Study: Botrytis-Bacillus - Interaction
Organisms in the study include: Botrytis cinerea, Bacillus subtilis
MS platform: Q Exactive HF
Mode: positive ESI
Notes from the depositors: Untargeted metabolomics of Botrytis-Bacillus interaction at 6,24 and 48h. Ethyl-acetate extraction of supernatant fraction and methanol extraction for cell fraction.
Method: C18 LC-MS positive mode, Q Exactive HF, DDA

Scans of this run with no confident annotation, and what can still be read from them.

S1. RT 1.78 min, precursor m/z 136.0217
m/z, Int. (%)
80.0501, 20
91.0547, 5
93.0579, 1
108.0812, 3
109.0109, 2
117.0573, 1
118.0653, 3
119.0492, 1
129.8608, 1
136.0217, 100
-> Composition C7H6NS+; not identified further.

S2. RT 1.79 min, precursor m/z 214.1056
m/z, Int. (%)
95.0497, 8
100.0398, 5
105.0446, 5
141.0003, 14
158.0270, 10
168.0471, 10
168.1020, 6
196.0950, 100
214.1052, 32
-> Likely formula C8H17NO4 ([M+Na]+, ion C8H17NNaO4+). A better scan would help confirm this.
Assigned peaks: 214.1052: C8H17NNaO4+ (precursor) | 196.0950: C8H15NNaO3+ (H2O lost) | 100.0398: C4H6NO2+ (C4H11NaO2 lost) | 95.0497: C6H7O+ (C2H10NNaO3 lost)

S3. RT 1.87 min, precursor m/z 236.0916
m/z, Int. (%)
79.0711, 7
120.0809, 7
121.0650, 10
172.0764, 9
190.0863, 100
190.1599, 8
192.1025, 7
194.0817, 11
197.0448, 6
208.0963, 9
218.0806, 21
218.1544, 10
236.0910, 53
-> Likely formula C12H13NO4 ([M+H]+, ion C12H14NO4+).
Assigned peaks: 236.0910: C12H14NO4+ (precursor) | 218.0806: C12H12NO3+ (H2O lost) | 208.0963: C11H14NO3+ (CO lost) | 194.0817: C10H12NO3+ (C2H2O lost) | 192.1025: C11H14NO2+ (CO2 lost) | 190.0863: C11H12NO2+ (CH2O2 lost) | 172.0764: C11H10NO+ (CH2O2 + H2O lost) | 121.0650: C8H9O+ (C4H5NO3 lost) | 120.0809: C8H10N+ (C4H4O4 lost)

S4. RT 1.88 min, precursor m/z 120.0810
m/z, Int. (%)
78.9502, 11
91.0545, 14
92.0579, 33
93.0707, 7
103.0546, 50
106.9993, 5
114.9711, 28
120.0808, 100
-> Composition C8H10N+; not identified further.

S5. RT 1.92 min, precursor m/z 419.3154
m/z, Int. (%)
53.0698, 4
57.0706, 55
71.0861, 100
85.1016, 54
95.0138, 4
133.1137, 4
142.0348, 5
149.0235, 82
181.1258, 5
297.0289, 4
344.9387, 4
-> Likely formula C26H42O4 ([M+H]+, ion C26H43O4+). Class: Benzene and substituted derivatives.
Chance of each structure for C26H42O4 [M+H]+: Diisononyl phthalate, CC(C)CCCCCCOC(=O)c1ccccc1C(=O)OCCCCCCC(C)C (0.30) | Bis(3,5,5-trimethylhexyl) phthalate, CC(CCOC(=O)c1ccccc1C(=O)OCCC(C)CC(C)(C)C)CC(C)(C)C (0.05) | bis(2,4-dimethylheptyl) benzene-1,2-dicarboxylate, CCCC(C)CC(C)COC(=O)c1ccccc1C(=O)OCC(C)CC(C)CCC (0.03) | not listed (0.62)
Assigned peaks: 149.0235: C8H5O3+ | 95.0138: C5H3O2+ | 85.1016: C6H13+ | 71.0861: C5H11+ | 57.0706: C4H9+

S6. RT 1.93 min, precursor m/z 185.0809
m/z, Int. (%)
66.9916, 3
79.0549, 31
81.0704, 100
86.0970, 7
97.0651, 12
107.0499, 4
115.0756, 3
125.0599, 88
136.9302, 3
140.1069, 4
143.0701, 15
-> Likely formula C9H12O4 ([M+H]+, ion C9H13O4+).
Chance of each structure for C9H12O4 [M+H]+: COC(=O)C1CCC2CC1C(=O)O2 (0.07) | methyl 2-oxo-2-(2-oxocyclohexyl)acetate, COC(=O)C(=O)C1CCCCC1=O (0.04) | (3-oxo-2-oxabicyclo[2.2.2]octan-6-yl) acetate, CC(=O)OC1CC2CCC1OC2=O (0.04) | (7-oxo-6-oxabicyclo[3.2.1]octan-4-yl) acetate, CC(=O)OC1CCC2CC1OC2=O (0.04) | not listed (0.81)
Assigned peaks: 143.0701: C7H11O3+ (C2H2O lost) | 125.0599: C7H9O2+ (C2H4O2 lost) | 107.0499: C7H7O+ (C2H6O3 lost) | 97.0651: C6H9O+ (C3H4O3 lost) | 81.0704: C6H9+ (C3H4O4 lost) | 79.0549: C6H7+ (C3H6O4 lost)

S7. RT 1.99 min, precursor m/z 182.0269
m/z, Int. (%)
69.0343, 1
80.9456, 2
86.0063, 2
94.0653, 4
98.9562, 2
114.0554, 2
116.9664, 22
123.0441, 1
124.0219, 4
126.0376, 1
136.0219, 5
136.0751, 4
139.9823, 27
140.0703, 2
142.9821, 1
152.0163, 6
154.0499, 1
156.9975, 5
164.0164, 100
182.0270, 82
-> Likely formula C8H7NO2S ([M+H]+, ion C8H8NO2S+).
Chance of each structure for C8H7NO2S [M+H]+: OCc1ccc(-c2nccs2)o1 (in silico) (0.21) | not listed (0.79)
Assigned peaks: 182.0270: C8H8NO2S+ (precursor) | 164.0164: C8H6NOS+ (H2O lost) | 152.0163: C7H6NOS+ (CH2O lost) | 136.0219: C7H6NS+ (CH2O2 lost)

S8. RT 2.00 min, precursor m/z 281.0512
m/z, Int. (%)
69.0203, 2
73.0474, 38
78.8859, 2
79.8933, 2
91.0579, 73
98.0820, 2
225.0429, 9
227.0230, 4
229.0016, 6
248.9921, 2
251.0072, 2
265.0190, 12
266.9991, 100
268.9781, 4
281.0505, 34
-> Likely siloxane background ion.

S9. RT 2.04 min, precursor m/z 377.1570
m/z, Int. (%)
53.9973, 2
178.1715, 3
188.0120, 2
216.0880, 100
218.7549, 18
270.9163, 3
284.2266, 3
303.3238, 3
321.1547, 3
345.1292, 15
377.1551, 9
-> Tentatively COC(=O)NC(CCc1c(C)nc2n(C)c3nc[nH]c3c(=O)n12)C(=O)OC (C16H20N6O5, [M+H]+). A better scan would help confirm this.
Chance of each structure for C16H20N6O5 [M+H]+: COC(=O)NC(CCc1c(C)nc2n(C)c3nc[nH]c3c(=O)n12)C(=O)OC (0.69) | not listed (0.31)

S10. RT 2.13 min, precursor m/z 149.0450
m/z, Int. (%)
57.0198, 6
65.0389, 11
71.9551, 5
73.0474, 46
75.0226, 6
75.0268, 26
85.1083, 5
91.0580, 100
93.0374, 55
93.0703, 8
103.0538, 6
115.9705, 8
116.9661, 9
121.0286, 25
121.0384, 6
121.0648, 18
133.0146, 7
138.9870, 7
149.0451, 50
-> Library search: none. Formula: undetermined.

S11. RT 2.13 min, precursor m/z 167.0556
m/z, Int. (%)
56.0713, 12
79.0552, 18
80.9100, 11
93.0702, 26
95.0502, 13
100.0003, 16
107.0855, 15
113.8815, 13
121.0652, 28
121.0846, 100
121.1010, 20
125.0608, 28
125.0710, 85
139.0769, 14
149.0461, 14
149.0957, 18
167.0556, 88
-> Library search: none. Formula: undetermined. Mass differences fit H2O to 149.0461. By mass alone: 149.0461 C6H5N4O+.

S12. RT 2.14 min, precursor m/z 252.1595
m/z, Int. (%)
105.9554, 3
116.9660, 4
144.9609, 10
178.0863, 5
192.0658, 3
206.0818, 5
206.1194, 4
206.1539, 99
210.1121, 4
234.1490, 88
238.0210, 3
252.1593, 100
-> Likely formula C14H21NO3 ([M+H]+, ion C14H22NO3+).
Assigned peaks: 252.1593: C14H22NO3+ (precursor) | 234.1490: C14H20NO2+ (H2O lost) | 206.1539: C13H20NO+ (CH2O2 lost) | 178.0863: C10H12NO2+ (C4H10O lost)

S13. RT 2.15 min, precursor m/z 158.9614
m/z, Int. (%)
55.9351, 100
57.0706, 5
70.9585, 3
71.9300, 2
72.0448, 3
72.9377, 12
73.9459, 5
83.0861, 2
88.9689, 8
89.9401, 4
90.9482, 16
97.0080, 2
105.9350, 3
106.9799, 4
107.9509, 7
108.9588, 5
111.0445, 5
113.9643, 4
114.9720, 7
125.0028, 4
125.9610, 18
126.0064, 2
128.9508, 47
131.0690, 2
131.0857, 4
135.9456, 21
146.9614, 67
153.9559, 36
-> Likely inorganic or metal-containing ion.

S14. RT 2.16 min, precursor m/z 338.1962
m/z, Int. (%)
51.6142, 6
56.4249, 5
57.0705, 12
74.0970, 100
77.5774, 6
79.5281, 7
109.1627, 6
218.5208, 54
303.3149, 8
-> Ion formula probably C18H28NO5+.
Assigned peaks: 74.0970: C4H12N+ | 57.0705: C4H9+

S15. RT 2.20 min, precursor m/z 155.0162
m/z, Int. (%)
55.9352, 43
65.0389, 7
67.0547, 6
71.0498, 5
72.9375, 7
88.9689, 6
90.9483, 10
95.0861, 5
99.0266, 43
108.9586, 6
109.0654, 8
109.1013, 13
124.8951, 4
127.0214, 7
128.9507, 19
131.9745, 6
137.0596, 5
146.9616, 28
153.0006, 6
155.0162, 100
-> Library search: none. Formula: undetermined. Mass differences fit CO to 127.0214. By mass alone: 67.0547 C5H7+, 65.0389 C5H5+.

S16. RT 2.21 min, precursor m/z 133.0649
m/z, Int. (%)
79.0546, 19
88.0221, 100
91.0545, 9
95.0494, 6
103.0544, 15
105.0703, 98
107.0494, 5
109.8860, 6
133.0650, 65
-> Composition C9H9O+; not identified further.
Assigned peaks: 133.0650: C9H9O+ (precursor) | 107.0494: C7H7O+ (C2H2 lost) | 105.0703: C8H9+ (CO lost) | 103.0544: C8H7+ (CH2O lost) | 95.0494: C6H7O+ (C3H2 lost) | 91.0545: C7H7+ (C2H2O lost) | 79.0546: C6H7+ (C3H2O lost)

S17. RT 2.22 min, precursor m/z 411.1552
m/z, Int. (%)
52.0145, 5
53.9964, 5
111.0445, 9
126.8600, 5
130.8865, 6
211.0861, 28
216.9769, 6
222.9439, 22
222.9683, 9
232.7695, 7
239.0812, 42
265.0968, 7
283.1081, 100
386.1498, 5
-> Ion formula probably C22H23N2O6+.
Assigned peaks: 283.1081: C16H15N2O3+ (C6H8O3 lost) | 265.0968: C16H13N2O2+ (C6H10O4 lost) | 239.0812: C14H11N2O2+ (C8H12O4 lost) | 211.0861: C13H11N2O+ | 111.0445: C6H7O2+

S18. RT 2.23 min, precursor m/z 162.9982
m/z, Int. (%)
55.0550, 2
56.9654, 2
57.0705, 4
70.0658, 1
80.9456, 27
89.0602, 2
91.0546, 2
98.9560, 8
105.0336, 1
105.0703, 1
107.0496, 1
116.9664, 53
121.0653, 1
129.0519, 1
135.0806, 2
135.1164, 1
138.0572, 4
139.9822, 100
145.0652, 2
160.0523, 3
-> Likely inorganic or metal-containing ion.

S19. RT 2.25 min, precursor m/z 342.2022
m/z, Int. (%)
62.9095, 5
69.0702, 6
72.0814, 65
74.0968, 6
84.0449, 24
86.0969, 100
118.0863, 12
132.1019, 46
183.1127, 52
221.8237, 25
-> Likely formula C16H27N3O5 ([M+H]+, ion C16H28N3O5+). Class: Carboxylic acids and derivatives.
Chance of each structure for C16H27N3O5 [M+H]+: CC(C)CC(NC(=O)C(NC(=O)C1CCC(=O)N1)C(C)C)C(=O)O (in silico) (0.09) | CCC(C)C(NC(=O)C(NC(=O)C1CCC(=O)N1)C(C)C)C(=O)O (in silico) (0.04) | not listed (0.87)
Assigned peaks: 183.1127: C9H15N2O2+ (C7H13NO3 lost) | 132.1019: C6H14NO2+ | 118.0863: C5H12NO2+ | 86.0969: C5H12N+ | 84.0449: C4H6NO+ | 74.0968: C4H12N+ | 72.0814: C4H10N+ | 69.0702: C5H9+
